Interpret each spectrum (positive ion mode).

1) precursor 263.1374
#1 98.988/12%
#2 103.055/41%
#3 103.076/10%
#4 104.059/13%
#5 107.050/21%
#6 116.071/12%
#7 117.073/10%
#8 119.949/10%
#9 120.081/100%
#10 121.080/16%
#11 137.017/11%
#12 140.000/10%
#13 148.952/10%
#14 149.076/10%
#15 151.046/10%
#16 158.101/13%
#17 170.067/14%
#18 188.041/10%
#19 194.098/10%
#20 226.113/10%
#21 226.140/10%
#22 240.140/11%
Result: C14H19N2O3+; most likely C14H18N2O3 as [M+H]+. No structure assigned. Class: Carboxylic acids and derivatives. RT = 3.5 min.
Peak formulas, by exact mass: 103.055 C8H7+; 103.076 C5H11O2+; 116.071 C5H10NO2+; 120.081 C8H10N+; 170.067 C7H10N2O3+•

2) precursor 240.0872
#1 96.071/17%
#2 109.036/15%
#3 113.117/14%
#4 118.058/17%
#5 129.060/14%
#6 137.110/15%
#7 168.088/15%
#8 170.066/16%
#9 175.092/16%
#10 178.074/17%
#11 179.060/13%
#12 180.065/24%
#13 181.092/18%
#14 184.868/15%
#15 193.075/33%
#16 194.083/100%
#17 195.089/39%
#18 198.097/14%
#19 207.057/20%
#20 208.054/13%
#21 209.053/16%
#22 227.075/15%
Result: Precursor loses CH2O2 to 194.083. No formula scored well. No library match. RT = 3.5 min

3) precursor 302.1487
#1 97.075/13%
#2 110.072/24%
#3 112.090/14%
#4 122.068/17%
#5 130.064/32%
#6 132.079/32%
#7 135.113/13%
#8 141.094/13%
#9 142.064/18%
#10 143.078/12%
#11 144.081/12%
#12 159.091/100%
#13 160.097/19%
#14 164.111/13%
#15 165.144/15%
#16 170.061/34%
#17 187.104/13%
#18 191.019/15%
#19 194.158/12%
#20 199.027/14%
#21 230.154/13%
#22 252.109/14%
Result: Tentative composition C16H20N3O3+. RT = 3.7 min

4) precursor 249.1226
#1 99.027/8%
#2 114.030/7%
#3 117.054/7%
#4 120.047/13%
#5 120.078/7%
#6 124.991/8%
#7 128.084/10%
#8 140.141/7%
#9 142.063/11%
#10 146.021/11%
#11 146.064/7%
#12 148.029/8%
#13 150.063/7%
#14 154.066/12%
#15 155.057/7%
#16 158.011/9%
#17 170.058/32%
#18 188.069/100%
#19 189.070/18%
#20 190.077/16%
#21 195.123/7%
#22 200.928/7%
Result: Tentative composition C13H17N2O3+. This scan alone may not settle the call. RT = 3.7 min

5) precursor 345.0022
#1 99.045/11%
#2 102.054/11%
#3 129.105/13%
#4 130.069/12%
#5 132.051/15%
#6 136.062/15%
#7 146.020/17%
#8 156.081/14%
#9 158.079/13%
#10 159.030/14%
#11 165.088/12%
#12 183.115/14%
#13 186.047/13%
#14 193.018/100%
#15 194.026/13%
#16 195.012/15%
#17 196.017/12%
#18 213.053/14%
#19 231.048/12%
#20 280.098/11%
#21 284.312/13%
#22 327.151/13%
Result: Low-mass fragments fit 102.054 C4H8NO2+. No formula scored well. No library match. RT = 3.8 min

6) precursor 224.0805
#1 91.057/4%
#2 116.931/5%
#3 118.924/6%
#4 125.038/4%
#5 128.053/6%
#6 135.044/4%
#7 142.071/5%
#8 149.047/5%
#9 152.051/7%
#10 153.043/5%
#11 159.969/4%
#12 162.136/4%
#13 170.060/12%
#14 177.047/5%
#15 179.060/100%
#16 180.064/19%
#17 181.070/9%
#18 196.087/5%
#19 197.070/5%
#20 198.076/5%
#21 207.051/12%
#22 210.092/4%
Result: [M+H]+ of C13H9N3O, probably phenazine-1-carboxamide, NC(=O)c1cccc2nc3ccccc3nc12. Class: Diazanaphthalenes. This scan alone may not settle the call. RT = 4.8 min.
Possible structures for C13H9N3O [M+H]+ (probability): phenazine-1-carboxamide, NC(=O)c1cccc2nc3ccccc3nc12: 0.90; not listed: 0.10
Peak formulas, by exact mass: 170.060 C11H8NO+; 179.060 C12H7N2+; 196.087 C12H10N3+; 197.070 C12H9N2O+

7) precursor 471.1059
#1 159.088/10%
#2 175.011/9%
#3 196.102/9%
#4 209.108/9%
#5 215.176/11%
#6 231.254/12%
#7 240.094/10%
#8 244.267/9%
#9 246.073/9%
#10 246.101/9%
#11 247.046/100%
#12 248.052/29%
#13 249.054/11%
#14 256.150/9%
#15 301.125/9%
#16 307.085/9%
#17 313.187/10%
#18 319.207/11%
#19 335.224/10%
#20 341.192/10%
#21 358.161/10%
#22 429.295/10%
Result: [2M+Na]+ of C13H8N2O2, probably phenazine-1-carboxylic acid, O=C(O)c1cccc2nc3ccccc3nc12. Class: Diazanaphthalenes. Another ion of the same compound would help confirm this. RT = 5.2 min.
Peak formulas, by exact mass: 175.011 C6H4N2NaO3+

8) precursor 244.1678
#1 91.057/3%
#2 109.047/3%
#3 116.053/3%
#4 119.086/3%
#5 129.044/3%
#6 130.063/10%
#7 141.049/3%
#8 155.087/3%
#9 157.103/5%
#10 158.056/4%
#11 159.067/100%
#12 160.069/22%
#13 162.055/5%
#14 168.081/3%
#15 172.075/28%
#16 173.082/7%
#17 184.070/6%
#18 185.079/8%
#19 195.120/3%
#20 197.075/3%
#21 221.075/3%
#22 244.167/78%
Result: C16H22NO+; most likely C16H21NO as [M+H]+. No structure assigned. This scan alone may not settle the call. RT = 5.4 min.
Peak formulas, by exact mass: 159.067 C10H9NO+•; 172.075 C11H10NO+; 244.167 C16H22NO+ precursor

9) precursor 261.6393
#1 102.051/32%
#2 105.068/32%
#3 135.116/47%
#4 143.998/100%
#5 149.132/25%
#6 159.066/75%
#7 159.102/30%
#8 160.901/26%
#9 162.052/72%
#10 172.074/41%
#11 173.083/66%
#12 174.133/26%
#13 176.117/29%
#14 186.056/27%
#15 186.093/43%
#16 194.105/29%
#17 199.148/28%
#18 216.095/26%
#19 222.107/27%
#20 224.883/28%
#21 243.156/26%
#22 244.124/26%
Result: No formula scored well. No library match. RT = 5.4 min

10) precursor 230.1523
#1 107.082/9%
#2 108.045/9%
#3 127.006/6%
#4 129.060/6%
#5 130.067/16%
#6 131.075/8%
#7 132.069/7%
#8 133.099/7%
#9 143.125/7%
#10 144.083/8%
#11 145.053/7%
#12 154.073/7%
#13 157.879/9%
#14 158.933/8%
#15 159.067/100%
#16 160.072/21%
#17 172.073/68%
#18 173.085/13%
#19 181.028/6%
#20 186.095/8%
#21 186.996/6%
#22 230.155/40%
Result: C15H20NO+; most likely C15H19NO as [M+H]+. No structure assigned. RT = 5.4 min

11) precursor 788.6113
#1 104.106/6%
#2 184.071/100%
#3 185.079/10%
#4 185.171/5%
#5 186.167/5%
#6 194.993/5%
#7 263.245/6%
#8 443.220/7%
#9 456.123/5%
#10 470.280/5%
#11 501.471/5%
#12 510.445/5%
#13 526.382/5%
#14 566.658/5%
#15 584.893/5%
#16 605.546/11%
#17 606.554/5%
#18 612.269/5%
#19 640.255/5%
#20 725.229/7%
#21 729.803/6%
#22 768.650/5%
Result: Ion formula C44H87NO8P+; adduct and structure open. RT = 5.6 min

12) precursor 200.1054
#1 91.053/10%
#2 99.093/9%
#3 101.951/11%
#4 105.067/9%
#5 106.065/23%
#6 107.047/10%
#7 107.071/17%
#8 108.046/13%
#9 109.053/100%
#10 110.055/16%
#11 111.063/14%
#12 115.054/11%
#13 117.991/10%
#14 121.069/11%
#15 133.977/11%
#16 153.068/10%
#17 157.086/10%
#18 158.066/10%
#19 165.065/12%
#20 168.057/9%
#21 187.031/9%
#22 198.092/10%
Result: C13H14NO+; most likely C13H13NO as [M+H]+. No structure assigned. RT = 5.8 min

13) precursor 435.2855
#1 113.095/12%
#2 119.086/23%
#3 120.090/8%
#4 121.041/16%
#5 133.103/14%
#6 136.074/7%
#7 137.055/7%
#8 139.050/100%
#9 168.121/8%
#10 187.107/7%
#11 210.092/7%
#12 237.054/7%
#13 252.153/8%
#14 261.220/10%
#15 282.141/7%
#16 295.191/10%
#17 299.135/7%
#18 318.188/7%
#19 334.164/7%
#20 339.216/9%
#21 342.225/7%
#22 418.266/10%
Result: Low-mass fragments fit 119.086 C9H11+. No formula scored well. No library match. RT = 5.9 min

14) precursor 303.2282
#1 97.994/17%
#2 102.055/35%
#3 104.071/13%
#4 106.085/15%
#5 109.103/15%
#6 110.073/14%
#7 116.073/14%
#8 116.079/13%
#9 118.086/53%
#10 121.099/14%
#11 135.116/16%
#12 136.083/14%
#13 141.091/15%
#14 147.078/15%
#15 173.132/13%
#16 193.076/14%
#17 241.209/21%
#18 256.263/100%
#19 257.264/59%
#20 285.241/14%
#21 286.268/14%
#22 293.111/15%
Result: Low-mass fragments fit 141.091 C8H13O2+, 135.116 C10H15+, 118.086 C5H12NO2+, 106.085 C4H12NO2+, 104.071 C4H10NO2+, 102.055 C4H8NO2+. No formula scored well. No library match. RT = 6.0 min

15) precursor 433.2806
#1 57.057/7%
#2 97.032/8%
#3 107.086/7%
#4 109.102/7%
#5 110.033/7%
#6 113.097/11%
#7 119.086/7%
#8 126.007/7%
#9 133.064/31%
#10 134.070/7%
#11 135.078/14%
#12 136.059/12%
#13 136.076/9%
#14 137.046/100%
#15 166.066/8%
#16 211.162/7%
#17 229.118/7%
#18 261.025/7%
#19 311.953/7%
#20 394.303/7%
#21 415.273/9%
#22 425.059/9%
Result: Low-mass fragments fit 136.076 C8H10NO+, 119.086 C9H11+, 109.102 C8H13+, 107.086 C8H11+. No formula scored well. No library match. RT = 6.0 min

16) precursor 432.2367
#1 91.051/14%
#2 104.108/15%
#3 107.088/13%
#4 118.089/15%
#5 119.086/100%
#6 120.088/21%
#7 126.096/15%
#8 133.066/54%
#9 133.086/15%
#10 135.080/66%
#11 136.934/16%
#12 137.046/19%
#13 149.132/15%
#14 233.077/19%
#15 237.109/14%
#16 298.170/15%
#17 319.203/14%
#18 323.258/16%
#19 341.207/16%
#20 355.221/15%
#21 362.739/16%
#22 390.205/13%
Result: Tentative composition C24H34NO6+. RT = 6.1 min

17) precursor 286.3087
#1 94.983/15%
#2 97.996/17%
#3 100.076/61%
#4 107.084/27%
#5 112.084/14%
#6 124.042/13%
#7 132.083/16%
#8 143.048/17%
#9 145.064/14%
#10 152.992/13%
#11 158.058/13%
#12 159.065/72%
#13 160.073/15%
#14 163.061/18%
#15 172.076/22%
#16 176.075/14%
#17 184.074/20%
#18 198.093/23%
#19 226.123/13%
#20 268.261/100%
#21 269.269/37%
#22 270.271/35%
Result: Tentative composition C18H40NO+. Some main peaks are unassigned, so the spectrum may be mixed. RT = 6.2 min

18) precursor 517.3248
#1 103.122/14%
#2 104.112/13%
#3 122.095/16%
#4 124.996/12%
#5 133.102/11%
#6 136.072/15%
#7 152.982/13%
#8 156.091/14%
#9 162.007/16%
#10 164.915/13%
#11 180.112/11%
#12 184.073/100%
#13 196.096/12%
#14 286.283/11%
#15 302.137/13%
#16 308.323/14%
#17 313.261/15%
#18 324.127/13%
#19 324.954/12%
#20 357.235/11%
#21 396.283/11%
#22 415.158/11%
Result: Low-mass fragments fit 133.102 C10H13+, 103.122 C5H15N2+. No formula scored well. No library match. RT = 6.3 min

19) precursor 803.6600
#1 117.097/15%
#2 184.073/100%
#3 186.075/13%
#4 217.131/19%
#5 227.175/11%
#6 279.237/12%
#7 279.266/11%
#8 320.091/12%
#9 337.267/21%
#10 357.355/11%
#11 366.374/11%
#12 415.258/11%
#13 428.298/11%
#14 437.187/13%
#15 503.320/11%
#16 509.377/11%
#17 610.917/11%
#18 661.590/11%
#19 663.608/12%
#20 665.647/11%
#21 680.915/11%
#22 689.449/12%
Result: Tentatively the lipid SM 40:1;O3 (C45H91N2O7P, [M+H]+). This scan alone may not settle the call. RT = 6.5 min.
Peak formulas, by exact mass: 184.073 C5H15NO4P+; 217.131 C13H17N2O+; 227.175 C12H23N2O2+; 279.266 C19H35O+; 366.374 C24H48NO+

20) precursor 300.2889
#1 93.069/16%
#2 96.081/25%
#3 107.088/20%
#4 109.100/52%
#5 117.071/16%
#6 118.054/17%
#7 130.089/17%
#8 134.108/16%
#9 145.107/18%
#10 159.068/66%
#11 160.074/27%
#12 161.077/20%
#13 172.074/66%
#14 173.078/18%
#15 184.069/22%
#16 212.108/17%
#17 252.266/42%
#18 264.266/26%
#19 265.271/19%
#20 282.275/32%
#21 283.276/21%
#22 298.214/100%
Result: Tentative composition C18H38NO2+. Some main peaks are unassigned, so the spectrum may be mixed. RT = 6.6 min

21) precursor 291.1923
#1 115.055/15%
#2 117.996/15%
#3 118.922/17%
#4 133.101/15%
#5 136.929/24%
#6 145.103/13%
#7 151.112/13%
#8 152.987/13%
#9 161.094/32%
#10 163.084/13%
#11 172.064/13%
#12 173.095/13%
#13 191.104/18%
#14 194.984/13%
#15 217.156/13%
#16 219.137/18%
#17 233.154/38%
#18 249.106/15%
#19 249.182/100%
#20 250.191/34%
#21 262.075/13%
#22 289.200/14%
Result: Precursor loses C2H2O to 249.182. Ranked ion formulas (unconfirmed): C18H27O3+ 0.37. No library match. RT = 6.6 min

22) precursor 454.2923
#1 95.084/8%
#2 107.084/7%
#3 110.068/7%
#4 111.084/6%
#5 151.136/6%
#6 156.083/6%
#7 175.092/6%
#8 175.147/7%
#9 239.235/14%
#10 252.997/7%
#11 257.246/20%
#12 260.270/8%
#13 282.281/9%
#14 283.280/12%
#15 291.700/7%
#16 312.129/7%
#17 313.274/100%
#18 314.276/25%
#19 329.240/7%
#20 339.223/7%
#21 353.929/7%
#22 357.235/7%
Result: Tentative composition C21H45NO7P+. Class: Glycerophospholipids. RT = 6.7 min.
Peak formulas, by exact mass: 95.084 C7H11+; 175.147 C13H19+; 239.235 C16H31O+; 257.246 C16H33O2+; 313.274 C19H37O3+

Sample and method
Sample origin: Homo sapiens
Instrument: maXis
Clinical group: cystic fibrosis
Treatment: culture in medium at set pH
Material: cystic fibrosis sputum
Dose: pH 7
Title: WinCF pH Experiment Dec 2015
